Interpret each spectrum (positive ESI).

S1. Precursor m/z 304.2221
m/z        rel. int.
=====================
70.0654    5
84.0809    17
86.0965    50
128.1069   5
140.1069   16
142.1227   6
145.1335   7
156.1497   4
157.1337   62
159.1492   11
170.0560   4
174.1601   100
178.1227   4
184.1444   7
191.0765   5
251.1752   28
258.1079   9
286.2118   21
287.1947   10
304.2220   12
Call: Tentatively CC(C)(CO)C(O)C(=O)NCCC(=O)NCCCCCN (C14H29N3O4, [M+H]+). Class: Carboxylic acids and derivatives. Confidence 0.64. Elutes at 0.4 min.
Candidates for C14H29N3O4 [M+H]+, with the chance of each: CC(C)(CO)C(O)C(=O)NCCC(=O)NCCCCCN (0.64); something else (0.36)
Peak assignments: 70.0654 C4H8N+; 84.0809 C5H10N+; 86.0965 C5H12N+; 128.1069 C7H14NO+; 140.1069 C8H14NO+; 142.1227 C8H16NO+; 145.1335 C7H17N2O+; 156.1497 C8H18N3+; 157.1337 C8H17N2O+; 159.1492 C8H19N2O+; 174.1601 C8H20N3O+; 178.1227 C11H16NO+; 184.1444 C9H18N3O+; 251.1752 C14H23N2O2+; 286.2118 C14H28N3O3+; 304.2220 C14H30N3O4+ precursor

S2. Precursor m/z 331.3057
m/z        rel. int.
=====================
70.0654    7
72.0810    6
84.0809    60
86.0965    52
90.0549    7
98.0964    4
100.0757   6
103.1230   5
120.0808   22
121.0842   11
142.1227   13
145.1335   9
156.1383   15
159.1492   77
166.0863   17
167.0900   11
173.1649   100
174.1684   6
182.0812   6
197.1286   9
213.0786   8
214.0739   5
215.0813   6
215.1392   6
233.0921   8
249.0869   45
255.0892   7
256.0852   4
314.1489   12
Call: By mass alone: 173.1649 C9H21N2O+, 159.1492 C8H19N2O+, 156.1383 C9H18NO+, 145.1335 C7H17N2O+, 142.1227 C8H16NO+, 120.0808 C8H10N+, 100.0757 C5H10NO+, 90.0549 C3H8NO2+, 86.0965 C5H12N+, 84.0809 C5H10N+, 72.0810 C4H10N+, 70.0654 C4H8N+. Elutes at 0.4 min.

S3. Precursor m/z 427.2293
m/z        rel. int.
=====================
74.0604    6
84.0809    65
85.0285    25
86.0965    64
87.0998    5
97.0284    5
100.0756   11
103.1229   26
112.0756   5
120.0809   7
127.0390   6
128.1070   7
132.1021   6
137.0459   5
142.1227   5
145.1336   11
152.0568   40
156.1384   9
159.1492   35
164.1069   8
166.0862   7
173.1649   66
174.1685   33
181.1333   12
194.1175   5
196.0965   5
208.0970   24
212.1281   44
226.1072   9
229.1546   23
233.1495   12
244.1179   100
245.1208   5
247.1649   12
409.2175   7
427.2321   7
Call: C17H35N2O10+; most likely C17H34N2O10 as [M+H]+. No structure assigned. A better scan would help confirm this. Confidence 0.71. Elutes at 0.4 min.
Peak assignments: 74.0604 C3H8NO+; 84.0809 C5H10N+; 85.0285 C4H5O2+; 86.0965 C5H12N+; 97.0284 C5H5O2+; 100.0756 C5H10NO+; 103.1229 C5H15N2+; 112.0756 C6H10NO+; 120.0809 C8H10N+; 127.0390 C6H7O3+; 128.1070 C7H14NO+; 132.1021 C6H14NO2+; 142.1227 C8H16NO+; 145.1336 C7H17N2O+; 156.1384 C9H18NO+; 159.1492 C8H19N2O+; 164.1069 C10H14NO+; 166.0862 C9H12NO2+; 173.1649 C9H21N2O+; 181.1333 C10H17N2O+; 194.1175 C11H16NO2+; 196.0965 C10H14NO3+; 208.0970 C11H14NO3+; 212.1281 C11H18NO3+; 226.1072 C11H16NO4+; 229.1546 C11H21N2O3+; 233.1495 C10H21N2O4+; 247.1649 C11H23N2O4+; 409.2175 C17H33N2O9+; 427.2321 C17H35N2O10+ precursor

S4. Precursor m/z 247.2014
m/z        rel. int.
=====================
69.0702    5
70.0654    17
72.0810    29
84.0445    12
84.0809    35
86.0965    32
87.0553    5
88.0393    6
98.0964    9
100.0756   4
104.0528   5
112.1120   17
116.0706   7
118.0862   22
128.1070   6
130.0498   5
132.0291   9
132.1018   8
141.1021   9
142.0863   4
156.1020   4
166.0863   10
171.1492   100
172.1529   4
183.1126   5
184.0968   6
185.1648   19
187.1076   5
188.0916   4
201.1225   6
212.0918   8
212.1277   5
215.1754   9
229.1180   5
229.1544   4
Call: C12H27N2O3+; most likely C12H26N2O3 as [M+H]+. No structure assigned. Confidence 0.81. Elutes at 0.5 min.
Peak assignments: 69.0702 C5H9+; 70.0654 C4H8N+; 72.0810 C4H10N+; 84.0445 C4H6NO+; 84.0809 C5H10N+; 86.0965 C5H12N+; 87.0553 C3H7N2O+; 88.0393 C3H6NO2+; 98.0964 C6H12N+; 100.0756 C5H10NO+; 112.1120 C7H14N+; 116.0706 C5H10NO2+; 118.0862 C5H12NO2+; 128.1070 C7H14NO+; 130.0498 C5H8NO3+; 132.1018 C6H14NO2+; 171.1492 C9H19N2O+; 185.1648 C10H21N2O+; 215.1754 C11H23N2O2+

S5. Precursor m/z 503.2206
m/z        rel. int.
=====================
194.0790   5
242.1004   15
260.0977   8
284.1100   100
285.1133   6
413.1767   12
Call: Ranked ion formulas (unconfirmed): C26H35N2O6S+ 0.25. Elutes at 0.5 min.

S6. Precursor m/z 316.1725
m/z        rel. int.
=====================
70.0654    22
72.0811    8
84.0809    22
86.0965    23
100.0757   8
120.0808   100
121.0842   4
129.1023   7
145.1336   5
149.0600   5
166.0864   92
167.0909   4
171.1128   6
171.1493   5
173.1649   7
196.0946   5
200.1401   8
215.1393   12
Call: By mass alone: 145.1336 C7H17N2O+, 129.1023 C6H13N2O+, 120.0808 C8H10N+, 100.0757 C5H10NO+, 86.0965 C5H12N+, 84.0809 C5H10N+, 72.0811 C4H10N+, 70.0654 C4H8N+. Elutes at 0.5 min.

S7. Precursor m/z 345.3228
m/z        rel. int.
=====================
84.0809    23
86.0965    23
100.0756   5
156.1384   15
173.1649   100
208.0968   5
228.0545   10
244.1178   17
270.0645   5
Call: Ion formula probably C18H41N4O2+. Confidence 0.79. Elutes at 0.5 min.
Peak assignments: 84.0809 C5H10N+; 86.0965 C5H12N+; 100.0756 C5H10NO+; 156.1384 C9H18NO+; 173.1649 C9H21N2O+

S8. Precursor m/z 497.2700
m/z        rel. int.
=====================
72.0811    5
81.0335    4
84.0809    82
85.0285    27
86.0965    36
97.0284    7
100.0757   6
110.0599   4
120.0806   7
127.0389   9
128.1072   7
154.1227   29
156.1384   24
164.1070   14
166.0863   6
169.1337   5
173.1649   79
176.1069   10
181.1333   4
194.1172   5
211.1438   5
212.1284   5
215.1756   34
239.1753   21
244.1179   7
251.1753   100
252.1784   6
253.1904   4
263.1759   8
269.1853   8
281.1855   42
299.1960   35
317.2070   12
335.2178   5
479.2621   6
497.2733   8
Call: Ranked ion formulas (unconfirmed): C21H41N2O11+ 0.71. Assuming C21H41N2O11+: fragments: 479.2621 C21H39N2O10+, 335.2178 C15H31N2O6+, 317.2070 C15H29N2O5+, 299.1960 C15H27N2O4+, 269.1853 C14H25N2O3+, 263.1759 C15H23N2O2+, 253.1904 C14H25N2O2+, 251.1753 C14H23N2O2+, 244.1179 C11H18NO5+, 239.1753 C13H23N2O2+, 215.1756 C11H23N2O2+, 212.1284 C11H18NO3+, 211.1438 C11H19N2O2+, 194.1172 C11H16NO2+, 181.1333 C10H17N2O+, 176.1069 C11H14NO+, 173.1649 C9H21N2O+, 169.1337 C9H17N2O+, 166.0863 C9H12NO2+, 164.1070 C10H14NO+, 156.1384 C9H18NO+, 154.1227 C9H16NO+, 128.1072 C7H14NO+, 127.0389 C6H7O3+, 120.0806 C8H10N+, 110.0599 C6H8NO+, 100.0757 C5H10NO+, 97.0284 C5H5O2+, 86.0965 C5H12N+, 85.0285 C4H5O2+, 84.0809 C5H10N+, 81.0335 C5H5O+, 72.0811 C4H10N+. Mass differences fit C6H12O6 to 317.2070, C12H20O10 to 173.1649. Elutes at 0.5 min.

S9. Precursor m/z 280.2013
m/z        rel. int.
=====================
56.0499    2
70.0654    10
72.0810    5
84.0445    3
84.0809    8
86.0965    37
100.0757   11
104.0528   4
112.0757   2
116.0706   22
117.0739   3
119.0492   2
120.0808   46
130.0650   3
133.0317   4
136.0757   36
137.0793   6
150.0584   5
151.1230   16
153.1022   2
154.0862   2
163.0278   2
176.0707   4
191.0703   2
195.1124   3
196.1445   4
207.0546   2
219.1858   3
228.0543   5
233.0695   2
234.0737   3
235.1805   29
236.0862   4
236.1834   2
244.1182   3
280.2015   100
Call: Ranked ion formulas (unconfirmed): C15H26N3O2+ 0.29. Mass differences fit CH3NO to 235.1805. By mass alone: 153.1022 C8H13N2O+, 151.1230 C9H15N2+, 136.0757 C8H10NO+, 120.0808 C8H10N+, 116.0706 C5H10NO2+, 112.0757 C6H10NO+, 100.0757 C5H10NO+, 86.0965 C5H12N+, 84.0809 C5H10N+, 84.0445 C4H6NO+, 72.0810 C4H10N+, 70.0654 C4H8N+, 56.0499 C3H6N+. Elutes at 0.5 min.

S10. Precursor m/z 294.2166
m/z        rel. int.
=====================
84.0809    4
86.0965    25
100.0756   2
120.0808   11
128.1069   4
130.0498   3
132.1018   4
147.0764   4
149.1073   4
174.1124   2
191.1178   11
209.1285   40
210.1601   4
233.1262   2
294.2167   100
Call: Ion formula probably C16H28N3O2+. Confidence 0.58. Elutes at 0.5 min.
Peak assignments: 84.0809 C5H10N+; 86.0965 C5H12N+; 100.0756 C5H10NO+; 120.0808 C8H10N+; 128.1069 C7H14NO+; 132.1018 C6H14NO2+; 149.1073 C9H13N2+; 191.1178 C11H15N2O+; 209.1285 C11H17N2O2+; 210.1601 C11H20N3O+; 294.2167 C16H28N3O2+ precursor

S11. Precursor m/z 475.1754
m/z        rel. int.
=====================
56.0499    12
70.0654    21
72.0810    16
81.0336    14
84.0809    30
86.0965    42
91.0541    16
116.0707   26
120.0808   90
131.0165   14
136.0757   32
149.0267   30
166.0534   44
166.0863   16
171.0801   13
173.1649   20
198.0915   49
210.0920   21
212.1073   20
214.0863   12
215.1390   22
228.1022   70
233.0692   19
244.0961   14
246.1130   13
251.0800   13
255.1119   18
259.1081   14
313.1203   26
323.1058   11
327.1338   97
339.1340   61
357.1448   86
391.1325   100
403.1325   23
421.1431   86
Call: Reads as metal adduct ion. Confidence 0.56. Elutes at 0.5 min.

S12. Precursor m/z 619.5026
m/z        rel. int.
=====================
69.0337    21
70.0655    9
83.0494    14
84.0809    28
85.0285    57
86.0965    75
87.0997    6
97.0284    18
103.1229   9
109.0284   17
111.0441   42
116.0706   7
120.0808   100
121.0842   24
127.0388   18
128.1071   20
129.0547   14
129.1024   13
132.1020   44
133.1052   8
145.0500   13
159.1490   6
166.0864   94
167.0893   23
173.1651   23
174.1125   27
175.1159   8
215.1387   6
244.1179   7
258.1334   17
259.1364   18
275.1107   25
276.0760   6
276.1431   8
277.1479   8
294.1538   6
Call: By mass alone: 173.1651 C9H21N2O+, 132.1020 C6H14NO2+, 129.1024 C6H13N2O+, 129.0547 C6H9O3+, 128.1071 C7H14NO+, 120.0808 C8H10N+, 116.0706 C5H10NO2+, 111.0441 C6H7O2+, 109.0284 C6H5O2+, 103.1229 C5H15N2+, 97.0284 C5H5O2+, 86.0965 C5H12N+, 85.0285 C4H5O2+, 84.0809 C5H10N+, 83.0494 C5H7O+, 70.0655 C4H8N+, 69.0337 C4H5O+. Elutes at 0.5 min.

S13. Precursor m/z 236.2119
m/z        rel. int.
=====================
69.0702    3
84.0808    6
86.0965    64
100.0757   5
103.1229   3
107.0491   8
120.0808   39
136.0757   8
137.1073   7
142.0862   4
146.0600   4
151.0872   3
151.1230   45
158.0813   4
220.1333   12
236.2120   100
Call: Ion formula probably C14H26N3+. Confidence 0.57. Elutes at 0.5 min.
Peak assignments: 69.0702 C5H9+; 84.0808 C5H10N+; 86.0965 C5H12N+; 103.1229 C5H15N2+; 120.0808 C8H10N+; 137.1073 C8H13N2+; 151.1230 C9H15N2+; 236.2120 C14H26N3+ precursor

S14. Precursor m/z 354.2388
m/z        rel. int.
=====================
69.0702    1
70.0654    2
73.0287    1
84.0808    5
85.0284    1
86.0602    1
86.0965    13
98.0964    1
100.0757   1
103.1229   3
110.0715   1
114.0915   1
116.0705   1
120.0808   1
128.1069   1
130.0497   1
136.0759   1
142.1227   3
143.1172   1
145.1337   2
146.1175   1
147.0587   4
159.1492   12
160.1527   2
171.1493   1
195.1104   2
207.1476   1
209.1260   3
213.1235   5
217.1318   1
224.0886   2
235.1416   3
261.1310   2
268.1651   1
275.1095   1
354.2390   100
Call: Ion formula probably C18H32N3O4+. Confidence 0.59. Elutes at 0.6 min.
Peak assignments: 69.0702 C5H9+; 70.0654 C4H8N+; 73.0287 C3H5O2+; 84.0808 C5H10N+; 85.0284 C4H5O2+; 86.0602 C4H8NO+; 86.0965 C5H12N+; 98.0964 C6H12N+; 100.0757 C5H10NO+; 103.1229 C5H15N2+; 110.0715 C5H8N3+; 114.0915 C6H12NO+; 116.0705 C5H10NO2+; 120.0808 C8H10N+; 128.1069 C7H14NO+; 130.0497 C5H8NO3+; 136.0759 C8H10NO+; 142.1227 C8H16NO+; 143.1172 C7H15N2O+; 145.1337 C7H17N2O+; 146.1175 C7H16NO2+; 159.1492 C8H19N2O+; 171.1493 C9H19N2O+; 213.1235 C10H17N2O3+; 268.1651 C13H22N3O3+; 354.2390 C18H32N3O4+ precursor

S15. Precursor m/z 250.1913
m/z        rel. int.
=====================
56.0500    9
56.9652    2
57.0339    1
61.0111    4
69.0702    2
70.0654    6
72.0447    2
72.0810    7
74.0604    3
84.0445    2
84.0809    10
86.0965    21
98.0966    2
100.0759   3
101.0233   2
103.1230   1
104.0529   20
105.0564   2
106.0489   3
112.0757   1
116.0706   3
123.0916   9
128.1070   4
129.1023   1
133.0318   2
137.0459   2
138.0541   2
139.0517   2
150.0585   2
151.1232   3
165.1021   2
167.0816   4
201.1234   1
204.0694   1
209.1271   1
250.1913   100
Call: C14H24N3O+; most likely C14H23N3O as [M+H]+. No structure assigned. A better scan would help confirm this. Confidence 0.89. Elutes at 0.6 min.
Candidates for C14H23N3O [M+H]+, with the chance of each: 2-amino-N-(5-aminopentyl)-3-phenylpropanamide, NCCCCCNC(=O)C(N)Cc1ccccc1 (in silico) (0.18); something else (0.82)
Peak assignments: 56.0500 C3H6N+; 57.0339 C3H5O+; 69.0702 C5H9+; 70.0654 C4H8N+; 72.0447 C3H6NO+; 72.0810 C4H10N+; 74.0604 C3H8NO+; 84.0445 C4H6NO+; 84.0809 C5H10N+; 86.0965 C5H12N+; 98.0966 C6H12N+; 100.0759 C5H10NO+; 103.1230 C5H15N2+; 112.0757 C6H10NO+; 123.0916 C7H11N2+; 128.1070 C7H14NO+; 129.1023 C6H13N2O+; 151.1232 C9H15N2+; 165.1021 C9H13N2O+; 250.1913 C14H24N3O+ precursor

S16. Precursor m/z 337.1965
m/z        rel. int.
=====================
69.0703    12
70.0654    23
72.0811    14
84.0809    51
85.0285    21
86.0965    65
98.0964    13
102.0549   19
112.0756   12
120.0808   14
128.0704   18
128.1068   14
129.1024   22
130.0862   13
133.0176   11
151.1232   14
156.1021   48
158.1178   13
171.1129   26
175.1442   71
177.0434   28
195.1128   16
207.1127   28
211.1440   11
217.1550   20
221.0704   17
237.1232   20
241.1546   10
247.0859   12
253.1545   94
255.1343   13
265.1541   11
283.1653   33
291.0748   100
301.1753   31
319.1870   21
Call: C14H29N2O7+; most likely C14H28N2O7 as [M+H]+. No structure assigned. Confidence 0.94. Elutes at 0.6 min.
Peak assignments: 69.0703 C5H9+; 70.0654 C4H8N+; 72.0811 C4H10N+; 84.0809 C5H10N+; 85.0285 C4H5O2+; 86.0965 C5H12N+; 98.0964 C6H12N+; 102.0549 C4H8NO2+; 112.0756 C6H10NO+; 120.0808 C8H10N+; 128.0704 C6H10NO2+; 128.1068 C7H14NO+; 129.1024 C6H13N2O+; 130.0862 C6H12NO2+; 151.1232 C9H15N2+; 156.1021 C8H14NO2+; 158.1178 C8H16NO2+; 171.1129 C8H15N2O2+; 175.1442 C8H19N2O2+; 207.1127 C11H15N2O2+; 211.1440 C11H19N2O2+; 217.1550 C10H21N2O3+; 237.1232 C12H17N2O3+; 241.1546 C12H21N2O3+; 253.1545 C13H21N2O3+; 255.1343 C12H19N2O4+; 265.1541 C14H21N2O3+; 283.1653 C14H23N2O4+; 301.1753 C14H25N2O5+; 319.1870 C14H27N2O6+

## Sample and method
Species: Homo sapiens
Mass spectrometer: Q Exactive
Study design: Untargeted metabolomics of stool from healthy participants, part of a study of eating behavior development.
Clinical group: healthy
Extract: ethanol-water (9:1)
Method: C18 RP-UHPLC, Q Exactive, positive mode
Material: stool
Project: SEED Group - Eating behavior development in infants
